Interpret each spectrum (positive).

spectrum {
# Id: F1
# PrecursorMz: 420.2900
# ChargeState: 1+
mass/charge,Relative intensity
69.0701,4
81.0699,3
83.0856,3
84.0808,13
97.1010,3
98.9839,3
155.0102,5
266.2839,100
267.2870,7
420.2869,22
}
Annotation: By mass alone: 84.0808 C5H10N+. Candidate ion formulas, none certain: C28H38NO2+, score 0.41. Retention time: 6.3 min.

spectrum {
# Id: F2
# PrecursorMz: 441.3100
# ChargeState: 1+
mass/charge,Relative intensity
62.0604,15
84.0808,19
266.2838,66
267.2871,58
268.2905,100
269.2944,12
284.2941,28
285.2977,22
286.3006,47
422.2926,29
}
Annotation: By mass alone: 84.0808 C5H10N+, 62.0604 C2H8NO+. Retention time: 6.4 min.

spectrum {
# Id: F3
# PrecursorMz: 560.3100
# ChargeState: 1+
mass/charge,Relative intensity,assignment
86.0964,21,C5H12N+
104.1068,100,C5H14NO+
167.8656,2,
378.0926,2,
395.7778,2,
501.2396,15,C23H43KO7P+ (loss of C3H9N)
560.3057,2,C26H52KNO7P+ (precursor)
}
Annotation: Likely the lipid LPC 18:1 (C26H52NO7P, [M+K]+). (p = 0.89). Retention time: 6.4 min.

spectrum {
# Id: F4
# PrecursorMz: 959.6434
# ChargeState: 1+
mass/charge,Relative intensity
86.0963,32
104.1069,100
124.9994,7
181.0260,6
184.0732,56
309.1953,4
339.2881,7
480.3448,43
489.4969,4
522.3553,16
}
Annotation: By mass alone: 104.1069 C5H14NO+, 86.0963 C5H12N+. Retention time: 6.4 min.

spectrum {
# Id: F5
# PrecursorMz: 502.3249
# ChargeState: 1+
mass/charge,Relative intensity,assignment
86.0964,21,C5H12N+
104.1069,100,C5H14NO+
105.1103,2,
146.9818,4,C2H5NaO4P+
339.2894,3,
443.2528,49,C21H41NaO6P+ (loss of C3H9N)
444.2561,5,
459.2472,8,
502.3297,9,C24H50NNaO6P+ (precursor)
}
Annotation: C24H50NNaO6P+; most likely C24H50NO6P as [M+Na]+. No structure assigned. Likely class: Glycerophospholipids. (p = 1.00). Retention time: 6.4 min.

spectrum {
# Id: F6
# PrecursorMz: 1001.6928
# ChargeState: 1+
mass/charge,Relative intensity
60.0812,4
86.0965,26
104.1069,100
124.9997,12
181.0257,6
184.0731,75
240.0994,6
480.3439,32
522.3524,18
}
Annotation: By mass alone: 104.1069 C5H14NO+, 86.0965 C5H12N+. Retention time: 6.4 min.

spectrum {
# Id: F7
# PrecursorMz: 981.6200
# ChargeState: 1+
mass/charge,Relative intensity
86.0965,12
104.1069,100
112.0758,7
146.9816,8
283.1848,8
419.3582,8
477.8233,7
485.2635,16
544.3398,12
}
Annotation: By mass alone: 112.0758 C6H10NO+, 104.1069 C5H14NO+, 86.0965 C5H12N+. Retention time: 6.4 min.

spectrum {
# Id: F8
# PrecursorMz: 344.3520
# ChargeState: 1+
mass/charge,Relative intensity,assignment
57.0704,3,C4H9+
58.0654,2,C3H8N+
102.0912,13,C5H12NO+
120.1018,13,C5H14NO2+
209.9616,3,
209.9828,2,
218.0072,3,
273.0382,3,
344.3521,100,C21H46NO2+ (precursor)
}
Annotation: C21H46NO2+; most likely C21H46NO2 as [M]+. No structure assigned. Likely class: Organonitrogen compounds. (p = 0.82). Retention time: 6.4 min.
Candidates for C21H46NO2 [M]+, with the chance of each: 0.49 hexadecyl-bis(2-hydroxyethyl)-methylazanium, CCCCCCCCCCCCCCCC[N+](C)(CCO)CCO; 0.10 2,3-dihydroxypropyl-hexadecyl-dimethylazanium, CCCCCCCCCCCCCCCC[N+](C)(C)CC(O)CO; 0.41 other

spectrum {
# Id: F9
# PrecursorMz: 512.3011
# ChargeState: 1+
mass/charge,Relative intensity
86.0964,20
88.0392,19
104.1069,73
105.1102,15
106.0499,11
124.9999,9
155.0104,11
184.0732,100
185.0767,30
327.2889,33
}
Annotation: By mass alone: 106.0499 C3H8NO3+, 104.1069 C5H14NO+, 88.0392 C3H6NO2+, 86.0964 C5H12N+. Retention time: 6.4 min.

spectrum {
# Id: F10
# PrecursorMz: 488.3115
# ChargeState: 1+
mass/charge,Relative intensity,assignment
67.0547,6,C5H7+
135.1159,4,C10H15+
145.9976,7,C2H6NNaO3P+
316.3002,18,C22H38N+
334.3099,23,C22H40NO+
365.3018,8,C21H42NaO3+
427.2582,27,C21H41NaO5P+ (loss of C2H7NO)
445.2685,100,C21H43NaO6P+ (loss of C2H5N)
446.2732,18,
488.3101,32,C23H48NNaO6P+ (precursor)
}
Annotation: C23H48NNaO6P+; most likely C23H48NO6P as [M+Na]+. No structure assigned. Likely class: Glycerophospholipids. (p = 0.85). Retention time: 6.4 min.

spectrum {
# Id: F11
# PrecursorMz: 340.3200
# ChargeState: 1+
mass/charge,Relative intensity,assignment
55.0547,5,C4H7+
69.0701,10,C5H9+
81.0701,10,C6H9+
83.0856,9,C6H11+
95.0851,8,C7H11+
97.1011,5,C7H13+
109.1009,5,C8H13+
281.2470,100,C18H33O2+ (loss of C3H9N)
282.2510,10,
340.3225,29,C21H42NO2+ (precursor)
}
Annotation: Likely the lipid FA 16:1 ester of choline (C21H42NO2, [M]+). (p = 0.77). Retention time: 6.5 min.

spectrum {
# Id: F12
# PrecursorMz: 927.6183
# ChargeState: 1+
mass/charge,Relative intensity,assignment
81.0699,11,C6H9+
84.0809,11,C5H10N+
95.0856,8,C7H11+
155.0102,9,C3H8O5P+
292.2992,100,C20H38N+
293.3032,11,
310.3098,72,C20H40NO+
390.2764,9,C20H41NO4P+
446.3029,28,C23H45NO5P+
464.3128,83,C23H47NO6P+
}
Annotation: Tentative composition C46H93N2O12P2+. (p = 0.53). Retention time: 6.5 min.

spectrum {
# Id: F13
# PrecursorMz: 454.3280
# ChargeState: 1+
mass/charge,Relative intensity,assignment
57.0703,20,C4H9+
62.0604,100,C2H8NO+
71.0858,17,C5H11+
75.0442,38,C3H7O2+
98.9842,21,H4O4P+
280.2992,26,C19H38N+
281.3029,97,
282.3059,19,
299.3138,36,
411.2872,22,C20H44O6P+ (loss of C2H5N)
}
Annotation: Tentative composition C22H49NO6P+. (p = 0.74). Retention time: 6.5 min.

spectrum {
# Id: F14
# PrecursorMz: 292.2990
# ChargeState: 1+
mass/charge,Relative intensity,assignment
67.0545,8,C5H7+
81.0698,9,C6H9+
84.0807,7,C5H10N+
95.0493,4,
95.0854,11,C7H11+
109.1010,6,C8H13+
121.1009,3,C9H13+
151.1115,10,
251.9716,5,
292.2993,100,C20H38N+ (precursor)
}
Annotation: Tentative composition C20H38N+. (p = 0.57). Retention time: 6.5 min.

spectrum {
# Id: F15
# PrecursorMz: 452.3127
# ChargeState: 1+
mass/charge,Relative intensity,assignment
83.0856,3,
84.0808,11,C5H10N+
155.0103,5,C3H8O5P+
280.2993,100,C19H38N+
281.3026,11,
298.3098,47,C19H40NO+
299.3132,5,
378.2769,5,C19H41NO4P+ (loss of C3H6O2)
434.3027,17,C22H45NO5P+ (loss of H2O)
452.3131,17,C22H47NO6P+ (precursor)
}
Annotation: A weak lead: LPE O-17:1, C22H46NO6P, [M+H]+. (p = 0.64). Retention time: 6.5 min.

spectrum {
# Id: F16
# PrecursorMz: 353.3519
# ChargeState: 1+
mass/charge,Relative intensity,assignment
72.0810,2,
81.0698,2,
95.0853,4,
109.1009,2,
230.1397,2,
308.2940,100,C20H38NO+ (loss of C2H7N)
309.2969,9,
336.3256,24,C22H42NO+ (loss of NH3)
337.3296,2,
353.3527,25,C22H45N2O+ (precursor)
}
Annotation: C22H45N2O+; most likely C22H44N2O as [M+H]+. No structure assigned. (p = 0.95). Retention time: 6.6 min.
Candidates for C22H44N2O [M+H]+, with the chance of each: 0.10 N-[2-(dimethylamino)ethyl]octadec-9-enamide, CCCCCCCCC=CCCCCCCCC(=O)NCCN(C)C; 0.90 other

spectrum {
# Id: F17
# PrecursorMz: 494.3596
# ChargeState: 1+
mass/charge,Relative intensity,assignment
62.0603,15,C2H8NO+
86.0964,54,C5H12N+
104.1069,100,C5H14NO+
124.9996,26,C2H6O4P+
155.0110,15,C3H8O5P+
181.0258,20,C5H10O5P+
184.0732,42,C5H15NO4P+
339.2894,14,C21H39O3+
353.3049,40,C22H41O3+
494.3607,73,C25H53NO6P+ (precursor)
}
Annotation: Likely the lipid LPC O-17:1 (C25H52NO6P, [M+H]+). (p = 0.79). Retention time: 6.6 min.

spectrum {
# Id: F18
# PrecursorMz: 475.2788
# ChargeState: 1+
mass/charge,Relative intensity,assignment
81.0699,15,C6H9+
98.9840,22,
120.9660,15,
136.9996,38,
155.0103,51,
176.9920,51,C3H7NaO5P+
339.2889,30,C21H39O3+
431.2522,100,C20H41NaO6P+ (loss of C2H4O)
432.2555,42,
475.2832,22,C22H45NaO7P+ (precursor)
}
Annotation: Tentative composition C22H45NaO7P+. (p = 0.71). Retention time: 6.6 min.

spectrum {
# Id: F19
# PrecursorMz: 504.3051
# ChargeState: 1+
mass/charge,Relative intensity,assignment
57.0703,21,C4H9+
71.0857,15,C5H11+
85.1009,11,C6H13+
95.0852,12,C7H11+
109.1012,10,C8H13+
120.9660,100,
164.0082,78,C2H8NNaO4P+
341.3047,72,C21H41O3+
461.2632,45,C21H43NaO7P+ (loss of C2H5N)
504.3017,11,C23H48NNaO7P+ (precursor)
}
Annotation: Composition C23H48NNaO7P+; not identified further. Likely class: Glycerophospholipids. (p = 1.00). Retention time: 6.7 min.

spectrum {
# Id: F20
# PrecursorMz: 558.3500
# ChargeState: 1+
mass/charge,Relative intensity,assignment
81.0129,5,
86.0964,11,C5H12N+
89.0597,23,
104.1069,100,C5H14NO+
125.0960,7,C8H13O+
133.0862,9,
146.9806,18,
499.2791,23,C24H45NaO7P+ (loss of C3H9N)
}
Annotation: A weak lead: LPC 19:1, C27H54NO7P, [M+Na]+. (p = 0.93). Retention time: 6.7 min.

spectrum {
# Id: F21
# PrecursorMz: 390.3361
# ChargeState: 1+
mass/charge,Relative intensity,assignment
67.0545,27,C5H7+
79.0544,25,C6H7+
81.0700,27,C6H9+
91.0542,31,C7H7+
93.0699,23,C7H9+
95.0854,20,C7H11+
99.0440,50,C5H7O2+
105.0699,23,C8H9+
119.0855,35,C9H11+
390.3362,100,C25H44NO2+ (precursor)
}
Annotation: Likely the lipid FA 20:4 ester of choline (C25H44NO2, [M]+). (p = 0.72). Retention time: 6.7 min.

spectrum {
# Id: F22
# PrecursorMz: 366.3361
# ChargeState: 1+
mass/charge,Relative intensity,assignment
55.0547,10,C4H7+
67.0545,32,C5H7+
69.0702,19,C5H9+
81.0700,47,C6H9+
83.0856,10,C6H11+
95.0854,46,C7H11+
109.1011,20,C8H13+
307.2624,100,C20H35O2+ (loss of C3H9N)
308.2657,11,
366.3364,67,C23H44NO2+ (precursor)
}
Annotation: A weak lead: FA 18:2 ester of choline, C23H44NO2, [M]+. (p = 0.65). Retention time: 6.7 min.

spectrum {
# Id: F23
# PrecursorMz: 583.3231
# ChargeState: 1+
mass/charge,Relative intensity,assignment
57.0703,17,C4H9+
71.0858,17,C5H11+
81.0700,10,C6H9+
85.1012,10,C6H13+
95.0855,15,C7H11+
97.1011,8,C7H13+
98.9841,31,H4O4P+
109.1012,9,C8H13+
155.0103,100,C3H8O5P+
341.3050,51,C21H41O3+
}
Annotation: Likely the lipid LPI 18:0 (C27H53O12P, [M+H-H2O]+). (p = 0.81). Retention time: 6.7 min.

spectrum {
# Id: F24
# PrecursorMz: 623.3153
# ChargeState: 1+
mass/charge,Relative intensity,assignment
57.0703,27,C4H9+
71.0858,19,C5H11+
95.0853,19,C7H11+
176.9922,32,C3H7NaO5P+
203.0518,28,C6H12NaO6+
265.0079,48,C6H11NaO8P+
283.0183,100,C6H13NaO9P+
341.3048,85,C21H41O3+
443.2516,74,C21H41NaO6P+
623.3165,34,C27H53NaO12P+ (precursor)
}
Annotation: Likely the lipid LPI 18:0 (C27H53O12P, [M+Na]+). (p = 0.76). Retention time: 6.7 min.

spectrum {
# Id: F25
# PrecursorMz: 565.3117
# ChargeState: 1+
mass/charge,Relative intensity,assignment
57.0703,33,C4H9+
71.0857,26,C5H11+
81.0335,14,C5H5O+
81.0700,16,C6H9+
85.1012,17,C6H13+
95.0855,23,C7H11+
98.9841,36,H4O4P+
109.1011,12,C8H13+
155.0103,92,C3H8O5P+
341.3048,100,C21H41O3+
}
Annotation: Likely the lipid LPI 18:0 (C27H53O12P, [M+H-2H2O]+). (p = 0.73). Retention time: 6.7 min.

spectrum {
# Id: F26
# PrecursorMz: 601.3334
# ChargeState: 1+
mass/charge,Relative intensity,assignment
57.0705,16,C4H9+
71.0858,16,C5H11+
85.1013,12,C6H13+
89.0597,15,C4H9O2+
95.0856,8,C7H11+
98.9842,14,H4O4P+
133.0858,6,C6H13O3+
155.0103,25,C3H8O5P+
341.3052,100,C21H41O3+
342.3080,9,
}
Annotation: Likely the lipid LPI 18:0 (C27H53O12P, [M+H]+). (p = 0.72). Retention time: 6.7 min.

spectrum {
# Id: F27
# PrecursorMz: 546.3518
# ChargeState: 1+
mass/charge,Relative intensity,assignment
57.0703,11,C4H9+
71.0858,11,C5H11+
85.1012,7,C6H13+
86.0964,37,C5H12N+
95.0854,8,C7H11+
104.1069,5,C5H14NO+
146.9816,100,C2H5NaO4P+
341.3050,34,C21H41O3+
487.2792,31,C23H45NaO7P+ (loss of C3H9N)
546.3529,10,C26H54NNaO7P+ (precursor)
}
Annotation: C26H54NNaO7P+; most likely C26H54NO7P as [M+Na]+. No structure assigned. Likely class: Glycerophospholipids. (p = 1.00). Retention time: 6.7 min.

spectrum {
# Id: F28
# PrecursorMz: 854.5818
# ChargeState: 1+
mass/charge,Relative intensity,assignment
57.0703,18,C4H9+
71.0857,27,C5H11+
85.1012,27,C6H13+
87.0441,33,C4H7O2+
89.0596,100,C4H9O2+
133.0857,55,C6H13O3+
147.0802,12,C10H11O+
177.1118,13,C8H17O4+
247.2056,15,C17H27O+
291.2312,16,C19H31O2+
}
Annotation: Tentatively CCCCCCCCCc1ccc(OCCOCCOCCOCCOCCOCCOCCOCCOCCOCCOCCOCCOCCOCCO)cc1 or a related isomer (C43H80O15, [M+NH4]+). (p = 0.52). Retention time: 6.7 min.
Candidates for C43H80O15 [M+NH4]+, with the chance of each: 0.33 CCCCCCCCCc1ccc(OCCOCCOCCOCCOCCOCCOCCOCCOCCOCCOCCOCCOCCOCCO)cc1; 0.06 CCC(C)CCC(CC)c1ccc(OCCOCCOCCOCCOCCOCCOCCOCCOCCOCCOCCOCCOCCOCCO)cc1; 0.04 CCCCCCC(C)(C)c1ccc(OCCOCCOCCOCCOCCOCCOCCOCCOCCOCCOCCOCCOCCOCCO)cc1; 0.57 other

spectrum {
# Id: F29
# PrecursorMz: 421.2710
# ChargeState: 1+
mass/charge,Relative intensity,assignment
57.0703,21,C4H9+
69.0701,7,C5H9+
71.0857,21,C5H11+
81.0699,14,C6H9+
85.1011,12,C6H13+
95.0855,20,C7H11+
97.1010,11,C7H13+
98.9841,32,C2H4KO2+
109.1010,12,C8H13+
155.0102,100,C5H8KO3+
}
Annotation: Tentative composition C23H42KO4+. This ion alone may not settle the call. (p = 0.82). Retention time: 6.7 min.

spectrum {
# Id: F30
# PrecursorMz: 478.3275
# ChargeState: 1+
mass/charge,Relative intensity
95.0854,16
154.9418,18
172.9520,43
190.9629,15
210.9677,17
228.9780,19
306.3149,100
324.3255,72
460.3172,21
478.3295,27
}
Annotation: Neutral losses: H2O to 460.3172. By mass alone: 95.0854 C7H11+. Retention time: 6.8 min.

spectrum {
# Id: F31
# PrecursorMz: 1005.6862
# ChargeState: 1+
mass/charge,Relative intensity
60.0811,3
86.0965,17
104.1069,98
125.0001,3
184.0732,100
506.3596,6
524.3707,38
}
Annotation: By mass alone: 104.1069 C5H14NO+, 86.0965 C5H12N+. Retention time: 6.8 min.

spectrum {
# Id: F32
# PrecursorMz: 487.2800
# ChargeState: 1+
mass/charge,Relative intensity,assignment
57.0703,12,C4H9+
71.0857,9,C5H11+
81.0699,5,C6H9+
83.0856,4,C6H11+
85.1012,4,C6H13+
95.0855,4,C7H11+
146.9817,68,C2H5NaO4P+
341.3053,24,C21H41O3+
443.2575,3,
487.2787,100,C23H45NaO7P+ (precursor)
}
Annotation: C23H45NaO7P+; most likely C23H45O7P as [M+Na]+. No structure assigned. Likely class: Glycerophospholipids. (p = 0.86). Retention time: 6.8 min.
Candidates for C23H45O7P [M+Na]+, with the chance of each: 0.19 CCCCCCCCCCCCCCCCCC(=O)OCC(O)COP1(=O)OCCO1 (in silico); 0.81 other

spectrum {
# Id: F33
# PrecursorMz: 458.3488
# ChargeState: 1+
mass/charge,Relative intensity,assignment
57.0704,19,C4H9+
71.0858,66,C5H11+
85.1014,31,C6H13+
89.0597,100,
121.0646,73,C8H9O+
133.0858,57,
165.0909,46,C10H13O2+
247.2063,28,C17H27O+
291.2303,19,
315.1803,61,C16H27O6+
}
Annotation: Tentatively CCCCCCCCCc1ccc(OCCOCCOCCOCCOCCO)cc1 or a related isomer (C25H44O6, [M+NH4]+). Likely class: Benzene and substituted derivatives. (p = 0.51). Retention time: 6.9 min.
Candidates for C25H44O6 [M+NH4]+, with the chance of each: 0.28 CCCCCCC(C)(C)c1ccc(OCCOCCOCCOCCOCCO)cc1; 0.14 CCCCCCCCCc1ccc(OCCOCCOCCOCCOCCO)cc1; 0.58 other

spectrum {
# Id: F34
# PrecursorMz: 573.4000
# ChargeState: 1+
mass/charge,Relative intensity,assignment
71.0859,33,C5H11+
85.1012,25,C6H13+
87.0440,21,C4H7O2+
89.0597,100,
104.1071,17,
121.0647,22,C8H9O+
133.0857,58,
146.9816,18,
247.2060,18,C17H27O+
291.2315,18,C19H31O2+
}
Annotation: Tentatively CCCCCCCCCc1ccc(OCCOCCOCCOCCOCCOCCOCCOCCO)cc1 or a related isomer (C31H56O9, [M+H]+). Likely class: Phenol ethers. (p = 0.53). Retention time: 6.9 min.
Candidates for C31H56O9 [M+H]+, with the chance of each: 0.36 CCCCCCCCCc1ccc(OCCOCCOCCOCCOCCOCCOCCOCCO)cc1; 0.04 CCCCCCC(C)(C)c1ccc(OCCOCCOCCOCCOCCOCCOCCOCCO)cc1; 0.03 CCCCC(CCCC)c1ccc(OCCOCCOCCOCCOCCOCCOCCOCCO)cc1; 0.57 other

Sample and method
Sample origin: Homo sapiens
MS platform: Q Exactive
Study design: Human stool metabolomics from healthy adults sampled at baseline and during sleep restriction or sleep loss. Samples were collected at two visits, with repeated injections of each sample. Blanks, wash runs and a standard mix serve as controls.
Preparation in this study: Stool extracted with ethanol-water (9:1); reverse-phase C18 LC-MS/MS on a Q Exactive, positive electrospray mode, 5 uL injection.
Material: stool
Time: visit 1
Treatment: sleep restriction/sleep loss
Extract: ethanol-water (9:1)
Method: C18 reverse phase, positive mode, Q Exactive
Project: ONR Primary - Stool
